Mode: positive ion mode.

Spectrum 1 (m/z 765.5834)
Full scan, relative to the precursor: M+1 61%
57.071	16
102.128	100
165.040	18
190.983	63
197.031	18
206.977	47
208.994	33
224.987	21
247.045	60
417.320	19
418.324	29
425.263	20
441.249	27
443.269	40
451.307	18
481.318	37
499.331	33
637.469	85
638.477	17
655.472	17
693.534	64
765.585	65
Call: By mass alone: 102.128 C6H16N+. Eluted at 1091 s. CE 30.

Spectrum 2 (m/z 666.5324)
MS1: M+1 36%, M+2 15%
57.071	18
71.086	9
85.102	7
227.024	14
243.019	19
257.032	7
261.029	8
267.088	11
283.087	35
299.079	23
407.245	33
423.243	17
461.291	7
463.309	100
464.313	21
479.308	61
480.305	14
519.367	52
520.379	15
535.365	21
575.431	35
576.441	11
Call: By mass alone: 85.102 C6H13+, 71.086 C5H11+. Eluted at 1092 s. CE 30.

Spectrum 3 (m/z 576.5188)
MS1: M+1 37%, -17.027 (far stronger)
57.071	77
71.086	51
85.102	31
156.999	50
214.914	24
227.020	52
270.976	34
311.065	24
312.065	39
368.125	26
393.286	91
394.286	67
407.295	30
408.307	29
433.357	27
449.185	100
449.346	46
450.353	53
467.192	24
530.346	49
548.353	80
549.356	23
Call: By mass alone: 85.102 C6H13+, 71.086 C5H11+. Eluted at 1093 s. CE 30.

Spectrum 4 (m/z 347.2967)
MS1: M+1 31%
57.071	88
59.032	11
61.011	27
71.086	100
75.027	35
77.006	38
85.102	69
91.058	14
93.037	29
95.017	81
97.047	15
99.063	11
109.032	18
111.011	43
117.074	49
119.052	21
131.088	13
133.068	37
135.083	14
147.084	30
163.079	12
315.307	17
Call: Tentative composition C23H39O2+. Some main peaks are unassigned, so the spectrum may be mixed. Eluted at 1094 s. CE 30.

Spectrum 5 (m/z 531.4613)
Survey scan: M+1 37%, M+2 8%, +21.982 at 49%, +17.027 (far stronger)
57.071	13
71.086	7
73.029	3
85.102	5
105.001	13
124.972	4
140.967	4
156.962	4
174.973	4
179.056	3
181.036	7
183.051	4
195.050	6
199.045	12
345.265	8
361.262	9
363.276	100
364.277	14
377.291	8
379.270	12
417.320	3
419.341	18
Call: By mass alone: 85.102 C6H13+, 71.086 C5H11+. Formula candidates: C31H63O6+ (33% of fragment height). Eluted at 1094 s. CE 30.

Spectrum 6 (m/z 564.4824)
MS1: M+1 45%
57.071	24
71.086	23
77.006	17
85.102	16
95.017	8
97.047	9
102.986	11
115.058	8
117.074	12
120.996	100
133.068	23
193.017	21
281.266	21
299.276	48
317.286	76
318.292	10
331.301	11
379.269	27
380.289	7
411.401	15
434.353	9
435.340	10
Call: By mass alone: 85.102 C6H13+, 71.086 C5H11+. Eluted at 1094 s. CE 30.

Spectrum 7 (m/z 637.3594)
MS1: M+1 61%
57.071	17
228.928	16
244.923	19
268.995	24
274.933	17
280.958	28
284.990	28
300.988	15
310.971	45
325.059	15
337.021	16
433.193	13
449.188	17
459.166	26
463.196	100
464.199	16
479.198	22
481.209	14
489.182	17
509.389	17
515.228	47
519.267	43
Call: Not annotated. Eluted at 1096 s. CE 30.

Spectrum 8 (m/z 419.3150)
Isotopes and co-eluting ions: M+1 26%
57.071	25	C4H9+
71.086	54	C5H11+
77.006	4
85.102	27	C6H13+
95.017	5
107.049	12	C7H7O+
109.032	11
117.074	4
131.090	4
133.068	5
147.084	8
149.023	100	C8H5O3+
150.027	5
185.031	6
281.267	10
299.277	20
317.288	5
331.303	16
372.335	3
Call: C26H43O4+; most likely C26H42O4 as [M+H]+. No structure assigned. Likely class: Benzene and substituted derivatives. This scan alone may not settle the call. (p = 0.82). Eluted at 1097 s. CE 30.
Structure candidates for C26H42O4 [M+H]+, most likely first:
Maxacalcitol, C=C1C(=CC=C2CCCC3(C)C2CCC3C(C)OCCC(C)(C)O)CC(O)CC1O 0.31
Diisononyl phthalate, CC(C)CCCCCCOC(=O)c1ccccc1C(=O)OCCCCCCC(C)C 0.07
Octyl decyl phthalate, CCCCCCCCCCOC(=O)c1ccccc1C(=O)OCCCCCCCC 0.05
bis(4,5,5-trimethylhexyl) benzene-1,2-dicarboxylate, CC(CCCOC(=O)c1ccccc1C(=O)OCCCC(C)C(C)(C)C)C(C)(C)C 0.03
bis(4,5-dimethylheptyl) benzene-1,2-dicarboxylate, CCC(C)C(C)CCCOC(=O)c1ccccc1C(=O)OCCCC(C)C(C)CC 0.03
something else 0.51

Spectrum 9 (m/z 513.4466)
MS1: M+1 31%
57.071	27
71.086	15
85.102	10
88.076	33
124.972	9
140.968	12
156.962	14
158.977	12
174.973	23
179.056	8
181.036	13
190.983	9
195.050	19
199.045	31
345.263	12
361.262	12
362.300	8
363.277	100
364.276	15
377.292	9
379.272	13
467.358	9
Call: Tentative composition C26H61N2O7+. This ion alone may not settle the call. Some main peaks are unassigned, so the spectrum may be mixed. Eluted at 1098 s. CE 30.

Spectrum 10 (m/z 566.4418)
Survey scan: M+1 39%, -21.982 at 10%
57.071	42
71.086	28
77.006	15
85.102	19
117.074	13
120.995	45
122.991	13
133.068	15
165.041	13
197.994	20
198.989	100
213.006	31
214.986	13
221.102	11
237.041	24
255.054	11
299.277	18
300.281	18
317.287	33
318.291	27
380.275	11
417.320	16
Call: By mass alone: 85.102 C6H13+, 71.086 C5H11+. Eluted at 1099 s. CE 30.

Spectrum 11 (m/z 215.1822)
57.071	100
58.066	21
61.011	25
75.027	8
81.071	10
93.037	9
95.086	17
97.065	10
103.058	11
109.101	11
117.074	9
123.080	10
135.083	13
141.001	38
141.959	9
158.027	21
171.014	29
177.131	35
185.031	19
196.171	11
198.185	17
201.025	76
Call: By mass alone: 95.086 C7H11+, 81.071 C6H9+. Eluted at 1101 s. CE 30.

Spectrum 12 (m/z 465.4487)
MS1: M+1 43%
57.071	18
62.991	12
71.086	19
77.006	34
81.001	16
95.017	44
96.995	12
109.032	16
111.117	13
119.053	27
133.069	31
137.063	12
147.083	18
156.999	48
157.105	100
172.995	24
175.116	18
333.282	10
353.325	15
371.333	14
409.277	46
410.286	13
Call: By mass alone: 111.117 C8H15+, 71.086 C5H11+. Eluted at 1103 s. CE 30.

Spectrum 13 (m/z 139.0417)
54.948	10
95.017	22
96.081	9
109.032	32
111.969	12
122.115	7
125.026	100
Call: Neutral losses: CH2O to 109.032. Eluted at 1105 s. CE 30.

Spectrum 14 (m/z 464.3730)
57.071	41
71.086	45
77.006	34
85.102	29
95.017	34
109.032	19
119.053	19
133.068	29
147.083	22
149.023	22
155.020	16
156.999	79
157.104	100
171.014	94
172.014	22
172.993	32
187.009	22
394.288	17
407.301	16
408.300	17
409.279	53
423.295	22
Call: Tentative composition C28H50NO4+. This scan alone may not settle the call. Some main peaks are unassigned, so the spectrum may be mixed. Eluted at 1107 s. CE 30.

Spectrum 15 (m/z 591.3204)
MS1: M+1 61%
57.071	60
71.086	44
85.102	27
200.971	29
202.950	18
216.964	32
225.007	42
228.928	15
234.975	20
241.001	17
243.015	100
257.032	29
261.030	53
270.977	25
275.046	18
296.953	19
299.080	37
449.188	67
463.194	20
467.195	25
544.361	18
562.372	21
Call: By mass alone: 85.102 C6H13+, 71.086 C5H11+. Eluted at 1109 s. CE 30.

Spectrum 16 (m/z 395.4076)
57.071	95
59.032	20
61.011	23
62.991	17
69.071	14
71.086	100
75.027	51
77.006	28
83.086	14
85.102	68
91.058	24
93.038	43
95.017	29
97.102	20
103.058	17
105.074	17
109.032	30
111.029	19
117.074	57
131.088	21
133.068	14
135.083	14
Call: By mass alone: 97.102 C7H13+, 85.102 C6H13+, 83.086 C6H11+, 71.086 C5H11+, 69.071 C5H9+. Eluted at 1109 s. CE 30.

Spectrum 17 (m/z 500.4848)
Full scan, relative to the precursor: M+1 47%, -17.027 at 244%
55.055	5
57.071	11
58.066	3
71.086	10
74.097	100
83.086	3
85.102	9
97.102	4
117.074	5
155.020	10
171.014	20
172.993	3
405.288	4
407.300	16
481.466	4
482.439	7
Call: By mass alone: 85.102 C6H13+, 74.097 C4H12N+, 71.086 C5H11+. Eluted at 1112 s. CE 30.

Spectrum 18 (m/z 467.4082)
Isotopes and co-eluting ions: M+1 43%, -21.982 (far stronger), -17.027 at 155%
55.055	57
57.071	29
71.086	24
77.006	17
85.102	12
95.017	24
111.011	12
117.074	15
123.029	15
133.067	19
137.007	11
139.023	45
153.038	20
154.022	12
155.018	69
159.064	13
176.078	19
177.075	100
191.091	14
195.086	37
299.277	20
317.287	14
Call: By mass alone: 85.102 C6H13+, 71.086 C5H11+. Eluted at 1113 s. CE 30.

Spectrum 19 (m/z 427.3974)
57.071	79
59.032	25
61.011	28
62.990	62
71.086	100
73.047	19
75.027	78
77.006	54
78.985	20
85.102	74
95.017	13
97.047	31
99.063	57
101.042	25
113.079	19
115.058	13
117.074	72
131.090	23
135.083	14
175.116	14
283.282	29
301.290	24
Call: By mass alone: 85.102 C6H13+, 71.086 C5H11+. Eluted at 1114 s. CE 30.

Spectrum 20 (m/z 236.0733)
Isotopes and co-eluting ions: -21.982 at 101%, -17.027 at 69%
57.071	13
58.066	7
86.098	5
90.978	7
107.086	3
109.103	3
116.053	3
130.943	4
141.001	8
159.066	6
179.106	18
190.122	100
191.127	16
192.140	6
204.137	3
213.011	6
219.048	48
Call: Tentative composition C12H14NO2S+. This scan alone may not settle the call. Eluted at 1117 s. CE 30.

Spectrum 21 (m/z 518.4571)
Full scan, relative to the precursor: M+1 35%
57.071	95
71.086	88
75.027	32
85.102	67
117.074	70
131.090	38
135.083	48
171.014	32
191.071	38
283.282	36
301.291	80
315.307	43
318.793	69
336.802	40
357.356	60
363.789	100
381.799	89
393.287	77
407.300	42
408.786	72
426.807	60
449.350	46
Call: By mass alone: 85.102 C6H13+, 71.086 C5H11+. Eluted at 1117 s. CE 30.

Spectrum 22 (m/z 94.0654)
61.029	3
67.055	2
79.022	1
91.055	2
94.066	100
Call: Tentative composition C6H8N+. This scan alone may not settle the call. Eluted at 1120 s. CE 30.

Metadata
Sample origin: Homo sapiens
Instrument: Agilent 6545 QTOF
Material: breast cancer cells
Extract: 80% methanol
Genotype: KDM2B knockdown (shKDM2B)
Strain: MDA-MB-231
Run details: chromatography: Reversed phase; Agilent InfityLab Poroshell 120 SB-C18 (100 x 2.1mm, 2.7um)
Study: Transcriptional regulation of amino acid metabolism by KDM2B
